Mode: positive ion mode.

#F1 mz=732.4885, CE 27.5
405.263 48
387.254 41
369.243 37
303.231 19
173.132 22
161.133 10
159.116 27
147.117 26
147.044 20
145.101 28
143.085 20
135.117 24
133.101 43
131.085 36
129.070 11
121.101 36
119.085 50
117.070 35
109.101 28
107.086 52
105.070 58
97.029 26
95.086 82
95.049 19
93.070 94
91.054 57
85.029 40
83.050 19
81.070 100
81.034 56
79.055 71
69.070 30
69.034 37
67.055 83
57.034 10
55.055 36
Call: Fragments with one fitting formula: 173.132 C13H17+, 161.133 C12H17+, 147.117 C11H15+, 145.101 C11H13+, 143.085 C11H11+, 135.117 C10H15+, 133.101 C10H13+, 129.070 C10H9+, 121.101 C9H13+, 119.085 C9H11+, 117.070 C9H9+, 109.101 C8H13+, 107.086 C8H11+, 105.070 C8H9+, 97.029 C5H5O2+, 95.086 C7H11+, 95.049 C6H7O+, 93.070 C7H9+, 91.054 C7H7+, 85.029 C4H5O2+, 83.050 C5H7O+, 81.070 C6H9+, 81.034 C5H5O+, 79.055 C6H7+, 69.070 C5H9+, 69.034 C4H5O+. Commonly read as 91.054 (benzyl or tropylium), though other structures fit.

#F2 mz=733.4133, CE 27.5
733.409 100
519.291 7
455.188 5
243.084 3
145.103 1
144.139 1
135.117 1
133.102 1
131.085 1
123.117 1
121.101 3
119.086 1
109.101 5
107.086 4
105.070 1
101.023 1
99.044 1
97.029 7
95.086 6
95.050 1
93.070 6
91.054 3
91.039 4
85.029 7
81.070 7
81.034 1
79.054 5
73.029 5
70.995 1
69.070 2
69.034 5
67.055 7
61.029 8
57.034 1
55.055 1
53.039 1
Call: Fragments with one fitting formula: 144.139 C8H18NO+, 135.117 C10H15+, 133.102 C10H13+, 131.085 C10H11+, 123.117 C9H15+, 121.101 C9H13+, 109.101 C8H13+, 107.086 C8H11+, 105.070 C8H9+, 101.023 C4H5O3+, 99.044 C5H7O2+, 97.029 C5H5O2+, 95.086 C7H11+, 95.050 C6H7O+, 93.070 C7H9+, 91.054 C7H7+, 91.039 C3H7O3+, 85.029 C4H5O2+, 81.070 C6H9+, 79.054 C6H7+, 73.029 C3H5O2+, 69.070 C5H9+, 69.034 C4H5O+. Commonly read as 91.054 (benzyl or tropylium), though other structures fit.

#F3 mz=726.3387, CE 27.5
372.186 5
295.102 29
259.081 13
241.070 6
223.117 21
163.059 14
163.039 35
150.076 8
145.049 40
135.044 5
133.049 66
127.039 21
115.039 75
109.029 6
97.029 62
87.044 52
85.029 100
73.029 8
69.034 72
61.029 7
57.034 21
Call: Fragments with one fitting formula: 145.049 C6H9O4+, 127.039 C6H7O3+, 115.039 C5H7O3+, 109.029 C6H5O2+, 97.029 C5H5O2+, 87.044 C4H7O2+, 85.029 C4H5O2+, 73.029 C3H5O2+.

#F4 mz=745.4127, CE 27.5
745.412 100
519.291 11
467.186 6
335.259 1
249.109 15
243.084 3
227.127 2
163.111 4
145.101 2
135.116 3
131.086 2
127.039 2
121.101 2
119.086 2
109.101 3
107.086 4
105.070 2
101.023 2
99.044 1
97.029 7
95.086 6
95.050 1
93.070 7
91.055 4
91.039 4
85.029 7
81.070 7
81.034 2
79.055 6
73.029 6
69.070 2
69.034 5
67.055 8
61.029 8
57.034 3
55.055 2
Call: Ion C39H62NaO12+, likely [M+Na]+ of C39H62O12; structure open. Estimated probability 0.78.
Assigned peaks: 55.055 C4H7+; 57.034 C3H5O+; 61.029 C2H5O2+; 67.055 C5H7+; 69.034 C4H5O+; 69.070 C5H9+; 73.029 C3H5O2+; 79.055 C6H7+; 81.034 C5H5O+; 81.070 C6H9+; 85.029 C4H5O2+; 91.039 C3H7O3+; 91.055 C7H7+; 93.070 C7H9+; 95.050 C6H7O+; 95.086 C7H11+; 97.029 C5H5O2+; 99.044 C5H7O2+; 101.023 C4H5O3+; 105.070 C8H9+; 107.086 C8H11+; 109.101 C8H13+; 119.086 C9H11+; 121.101 C9H13+; 127.039 C6H7O3+; 131.086 C10H11+; 135.116 C10H15+; 145.101 C11H13+; 163.111 C11H15O+; 227.127 C12H19O4+; 243.084 C9H16NaO6+; 249.109 C12H18NaO4+; 335.259 C21H35O3+; 519.291 C27H44NaO8+; 745.412 C39H62NaO12+ precursor

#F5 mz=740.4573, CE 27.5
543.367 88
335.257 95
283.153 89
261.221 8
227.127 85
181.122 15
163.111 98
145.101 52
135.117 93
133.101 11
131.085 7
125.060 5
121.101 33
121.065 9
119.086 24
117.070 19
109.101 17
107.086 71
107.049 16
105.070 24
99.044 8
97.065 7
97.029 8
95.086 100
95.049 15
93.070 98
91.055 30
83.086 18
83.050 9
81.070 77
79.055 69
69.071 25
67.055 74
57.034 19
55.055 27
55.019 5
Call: Best ion formula, uncertain: C39H66NO12+. Estimated probability 0.64.
Assigned peaks: 55.019 C3H3O+; 55.055 C4H7+; 57.034 C3H5O+; 67.055 C5H7+; 69.071 C5H9+; 79.055 C6H7+; 81.070 C6H9+; 83.050 C5H7O+; 83.086 C6H11+; 91.055 C7H7+; 93.070 C7H9+; 95.049 C6H7O+; 95.086 C7H11+; 97.029 C5H5O2+; 97.065 C6H9O+; 99.044 C5H7O2+; 105.070 C8H9+; 107.049 C7H7O+; 107.086 C8H11+; 109.101 C8H13+; 117.070 C9H9+; 119.086 C9H11+; 121.065 C8H9O+; 121.101 C9H13+; 125.060 C7H9O2+; 131.085 C10H11+; 133.101 C10H13+; 135.117 C10H15+; 145.101 C11H13+; 163.111 C11H15O+; 181.122 C11H17O2+; 227.127 C12H19O4+; 261.221 C18H29O+; 283.153 C15H23O5+; 335.257 C21H35O3+; 543.367 C33H51O6+

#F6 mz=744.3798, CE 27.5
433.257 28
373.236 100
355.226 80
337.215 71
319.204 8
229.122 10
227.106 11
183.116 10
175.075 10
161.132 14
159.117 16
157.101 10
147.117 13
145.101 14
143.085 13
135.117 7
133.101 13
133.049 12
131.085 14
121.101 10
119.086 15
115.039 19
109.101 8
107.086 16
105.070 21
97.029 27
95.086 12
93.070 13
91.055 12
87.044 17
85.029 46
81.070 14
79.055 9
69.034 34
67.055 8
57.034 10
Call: Ion C36H58NO15+, likely [M+NH4]+ of C36H54O15; structure open. Likely class: Steroids and steroid derivatives. Estimated probability 0.99.
Assigned peaks: 57.034 C3H5O+; 67.055 C5H7+; 69.034 C4H5O+; 79.055 C6H7+; 81.070 C6H9+; 85.029 C4H5O2+; 87.044 C4H7O2+; 91.055 C7H7+; 93.070 C7H9+; 95.086 C7H11+; 97.029 C5H5O2+; 105.070 C8H9+; 107.086 C8H11+; 109.101 C8H13+; 115.039 C5H7O3+; 119.086 C9H11+; 121.101 C9H13+; 131.085 C10H11+; 133.049 C5H9O4+; 133.101 C10H13+; 135.117 C10H15+; 143.085 C11H11+; 145.101 C11H13+; 147.117 C11H15+; 157.101 C12H13+; 159.117 C12H15+; 161.132 C12H17+; 175.075 C11H11O2+; 183.116 C14H15+; 227.106 C15H15O2+; 229.122 C15H17O2+; 337.215 C23H29O2+; 355.226 C23H31O3+

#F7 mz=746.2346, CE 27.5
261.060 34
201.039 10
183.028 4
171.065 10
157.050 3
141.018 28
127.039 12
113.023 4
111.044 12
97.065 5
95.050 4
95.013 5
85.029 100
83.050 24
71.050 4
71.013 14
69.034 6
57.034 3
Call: Ion C28H44NO22+, likely [M+NH4]+ of C28H40O22; structure open. Estimated probability 0.82.
Assigned peaks: 69.034 C4H5O+; 71.013 C3H3O2+; 83.050 C5H7O+; 85.029 C4H5O2+; 95.013 C5H3O2+; 95.050 C6H7O+; 97.065 C6H9O+; 111.044 C6H7O2+; 127.039 C6H7O3+; 141.018 C6H5O4+; 171.065 C8H11O4+; 183.028 C8H7O5+; 201.039 C8H9O6+; 261.060 C10H13O8+

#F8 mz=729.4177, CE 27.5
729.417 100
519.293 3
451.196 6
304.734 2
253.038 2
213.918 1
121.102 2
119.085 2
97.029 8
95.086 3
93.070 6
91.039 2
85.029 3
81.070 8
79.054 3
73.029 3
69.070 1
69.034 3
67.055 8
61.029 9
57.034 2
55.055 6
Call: Fragments with one fitting formula: 119.085 C9H11+, 97.029 C5H5O2+, 95.086 C7H11+, 93.070 C7H9+, 91.039 C3H7O3+, 85.029 C4H5O2+, 81.070 C6H9+, 79.054 C6H7+, 73.029 C3H5O2+, 69.070 C5H9+, 57.034 C3H5O+.

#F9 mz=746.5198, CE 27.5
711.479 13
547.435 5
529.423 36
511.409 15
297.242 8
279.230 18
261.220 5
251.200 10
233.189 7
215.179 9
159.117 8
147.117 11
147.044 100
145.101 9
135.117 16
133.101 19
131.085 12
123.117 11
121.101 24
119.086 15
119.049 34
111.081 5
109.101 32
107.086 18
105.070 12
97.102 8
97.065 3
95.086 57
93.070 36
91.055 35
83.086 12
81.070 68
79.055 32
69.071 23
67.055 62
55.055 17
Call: Fragments with one fitting formula: 159.117 C12H15+, 147.117 C11H15+, 145.101 C11H13+, 135.117 C10H15+, 133.101 C10H13+, 123.117 C9H15+, 121.101 C9H13+, 119.086 C9H11+, 109.101 C8H13+, 107.086 C8H11+, 105.070 C8H9+, 97.102 C7H13+, 95.086 C7H11+, 93.070 C7H9+, 91.055 C7H7+, 83.086 C6H11+, 81.070 C6H9+, 79.055 C6H7+. Commonly read as 91.055 (benzyl or tropylium), though other structures fit.

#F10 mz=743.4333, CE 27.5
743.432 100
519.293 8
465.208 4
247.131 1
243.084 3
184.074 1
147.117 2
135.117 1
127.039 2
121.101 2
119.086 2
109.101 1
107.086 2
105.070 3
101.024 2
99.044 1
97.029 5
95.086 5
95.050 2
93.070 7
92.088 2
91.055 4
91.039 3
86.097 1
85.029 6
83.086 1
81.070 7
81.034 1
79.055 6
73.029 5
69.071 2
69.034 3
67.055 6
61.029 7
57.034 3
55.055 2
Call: Fragments with one fitting formula: 147.117 C11H15+, 135.117 C10H15+, 127.039 C6H7O3+, 121.101 C9H13+, 119.086 C9H11+, 109.101 C8H13+, 107.086 C8H11+, 105.070 C8H9+, 101.024 C4H5O3+, 99.044 C5H7O2+, 97.029 C5H5O2+, 95.086 C7H11+, 93.070 C7H9+, 91.055 C7H7+, 91.039 C3H7O3+, 86.097 C5H12N+, 85.029 C4H5O2+, 81.070 C6H9+, 79.055 C6H7+, 73.029 C3H5O2+, 69.034 C4H5O+. Commonly read as 91.055 (benzyl or tropylium), though other structures fit.

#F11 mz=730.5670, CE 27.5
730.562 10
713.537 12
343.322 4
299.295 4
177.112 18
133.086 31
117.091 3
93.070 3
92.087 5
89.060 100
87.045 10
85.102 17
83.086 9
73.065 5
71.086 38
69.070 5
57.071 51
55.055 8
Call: Best ion formula, uncertain: C37H80NO12+. Estimated probability 0.58.
Assigned peaks: 55.055 C4H7+; 57.071 C4H9+; 69.070 C5H9+; 71.086 C5H11+; 73.065 C4H9O+; 83.086 C6H11+; 85.102 C6H13+; 87.045 C4H7O2+; 89.060 C4H9O2+; 133.086 C6H13O3+; 177.112 C8H17O4+; 299.295 C19H39O2+; 343.322 C21H43O3+; 730.562 C37H80NO12+ precursor
Chance of each structure for C37H76O12 [M+NH4]+: 50% CCCCCCCCCCCCCCCOCCOCCOCCOCCOCCOCCOCCOCCOCCOCCOCCO; 50% none of these

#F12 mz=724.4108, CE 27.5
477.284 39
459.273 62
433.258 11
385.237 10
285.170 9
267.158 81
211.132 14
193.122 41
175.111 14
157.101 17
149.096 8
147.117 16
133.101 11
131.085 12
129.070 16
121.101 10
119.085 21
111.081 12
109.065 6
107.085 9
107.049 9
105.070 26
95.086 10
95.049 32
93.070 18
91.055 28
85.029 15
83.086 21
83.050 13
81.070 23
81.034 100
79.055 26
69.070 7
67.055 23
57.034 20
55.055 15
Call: Fragments with one fitting formula: 157.101 C12H13+, 149.096 C10H13O+, 147.117 C11H15+, 133.101 C10H13+, 131.085 C10H11+, 129.070 C10H9+, 121.101 C9H13+, 119.085 C9H11+, 111.081 C7H11O+, 109.065 C7H9O+, 107.085 C8H11+, 107.049 C7H7O+, 105.070 C8H9+, 95.086 C7H11+, 95.049 C6H7O+, 93.070 C7H9+, 91.055 C7H7+, 85.029 C4H5O2+, 83.086 C6H11+, 83.050 C5H7O+, 81.070 C6H9+, 81.034 C5H5O+, 79.055 C6H7+, 69.070 C5H9+. Commonly read as 91.055 (benzyl or tropylium), though other structures fit.

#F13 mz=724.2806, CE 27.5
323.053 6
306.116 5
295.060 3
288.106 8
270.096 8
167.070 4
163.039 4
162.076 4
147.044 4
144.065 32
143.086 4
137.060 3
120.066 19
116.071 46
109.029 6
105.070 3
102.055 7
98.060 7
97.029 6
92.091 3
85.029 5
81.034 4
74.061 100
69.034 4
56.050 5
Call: Best ion formula, uncertain: C34H46NO16+. Estimated probability 0.52.
Assigned peaks: 56.050 C3H6N+; 69.034 C4H5O+; 74.061 C3H8NO+; 85.029 C4H5O2+; 97.029 C5H5O2+; 98.060 C5H8NO+; 102.055 C4H8NO2+; 109.029 C6H5O2+; 116.071 C5H10NO2+; 120.066 C4H10NO3+; 143.086 C11H11+; 144.065 C6H10NO3+; 147.044 C9H7O2+; 162.076 C6H12NO4+

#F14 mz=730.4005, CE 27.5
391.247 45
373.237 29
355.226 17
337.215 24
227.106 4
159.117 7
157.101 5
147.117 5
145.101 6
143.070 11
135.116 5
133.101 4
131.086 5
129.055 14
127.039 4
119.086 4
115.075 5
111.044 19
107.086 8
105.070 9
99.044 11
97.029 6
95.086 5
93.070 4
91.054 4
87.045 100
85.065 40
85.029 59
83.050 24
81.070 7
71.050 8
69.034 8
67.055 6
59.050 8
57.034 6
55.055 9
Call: Tentatively digitalin, COC1C(O)C(OC2CCC3(C)C(CCC4C3CCC3(C)C(C5=CC(=O)OC5)C(O)CC43O)C2)OC(C)C1OC1OC(CO)C(O)C(O)C1O or a related isomer (C36H56O14, [M+NH4]+). Likely class: Steroids and steroid derivatives. Estimated probability 0.53.
Assigned peaks: 55.055 C4H7+; 57.034 C3H5O+; 59.050 C3H7O+; 67.055 C5H7+; 69.034 C4H5O+; 71.050 C4H7O+; 81.070 C6H9+; 83.050 C5H7O+; 85.029 C4H5O2+; 85.065 C5H9O+; 87.045 C4H7O2+; 91.054 C7H7+; 93.070 C7H9+; 95.086 C7H11+; 97.029 C5H5O2+; 99.044 C5H7O2+; 105.070 C8H9+; 107.086 C8H11+; 111.044 C6H7O2+; 115.075 C6H11O2+; 119.086 C9H11+; 127.039 C6H7O3+; 129.055 C6H9O3+; 131.086 C10H11+; 133.101 C10H13+; 135.116 C10H15+; 143.070 C7H11O3+; 145.101 C11H13+; 147.117 C11H15+; 157.101 C12H13+; 159.117 C12H15+; 227.106 C15H15O2+; 337.215 C23H29O2+; 355.226 C23H31O3+; 373.237 C23H33O4+; 391.247 C23H35O5+
Chance of each structure for C36H56O14 [M+NH4]+: 40% digitalin, COC1C(O)C(OC2CCC3(C)C(CCC4C3CCC3(C)C(C5=CC(=O)OC5)C(O)CC43O)C2)OC(C)C1OC1OC(CO)C(O)C(O)C1O; 7% Acobioside a, COC1C(O)C(OC2CC(O)C3(C)C(CCC4C3CCC3(C)C(C5=CC(=O)OC5)CCC43O)C2)OC(C)C1OC1OC(CO)C(O)C(O)C1O; 53% none of these

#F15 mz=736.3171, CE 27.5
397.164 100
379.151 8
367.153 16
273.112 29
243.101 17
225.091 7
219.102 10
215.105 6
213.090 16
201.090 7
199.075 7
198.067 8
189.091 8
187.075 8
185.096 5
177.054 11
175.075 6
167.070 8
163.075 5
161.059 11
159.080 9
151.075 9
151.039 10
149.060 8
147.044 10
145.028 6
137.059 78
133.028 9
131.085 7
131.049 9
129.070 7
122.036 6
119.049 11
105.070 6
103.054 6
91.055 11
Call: Ranked ion formulas (unconfirmed): C36H50NO15+, score 0.59. Assuming C36H50NO15+: assigned ions: 397.164 C23H25O6+, 367.153 C22H23O5+, 273.112 C16H17O4+, 243.101 C15H15O3+, 225.091 C15H13O2+, 219.102 C13H15O3+, 213.090 C14H13O2+, 201.090 C13H13O2+, 199.075 C13H11O2+, 189.091 C12H13O2+, 187.075 C12H11O2+, 185.096 C13H13O+, 177.054 C10H9O3+, 175.075 C11H11O2+, 167.070 C9H11O3+, 163.075 C10H11O2+, 161.059 C10H9O2+, 159.080 C11H11O+, 151.075 C9H11O2+, 151.039 C8H7O3+, 149.060 C9H9O2+, 147.044 C9H7O2+, 145.028 C9H5O2+, 137.059 C8H9O2+, 133.028 C8H5O2+, 131.085 C10H11+, 131.049 C9H7O+, 129.070 C10H9+, 119.049 C8H7O+, 105.070 C8H9+, 103.054 C8H7+, 91.055 C7H7+.

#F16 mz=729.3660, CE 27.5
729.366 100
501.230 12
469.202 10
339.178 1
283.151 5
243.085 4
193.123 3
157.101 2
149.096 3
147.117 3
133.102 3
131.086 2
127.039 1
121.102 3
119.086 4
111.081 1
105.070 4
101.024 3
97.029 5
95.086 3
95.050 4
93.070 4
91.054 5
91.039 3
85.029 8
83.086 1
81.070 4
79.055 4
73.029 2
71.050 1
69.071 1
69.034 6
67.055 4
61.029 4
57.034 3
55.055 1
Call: Fragments with one fitting formula: 157.101 C12H13+, 149.096 C10H13O+, 147.117 C11H15+, 133.102 C10H13+, 131.086 C10H11+, 127.039 C6H7O3+, 121.102 C9H13+, 119.086 C9H11+, 111.081 C7H11O+, 105.070 C8H9+, 101.024 C4H5O3+, 97.029 C5H5O2+, 95.086 C7H11+, 95.050 C6H7O+, 93.070 C7H9+, 91.054 C7H7+, 91.039 C3H7O3+, 85.029 C4H5O2+, 83.086 C6H11+, 81.070 C6H9+, 79.055 C6H7+, 73.029 C3H5O2+. Commonly read as 91.054 (benzyl or tropylium), though other structures fit.

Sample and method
Source given for the study: Crataegus pinnatifida
Instrument: Q Exactive
Project: Reference metabolome of Crataegus pinnatifida, several tissues, redundant spectra removed
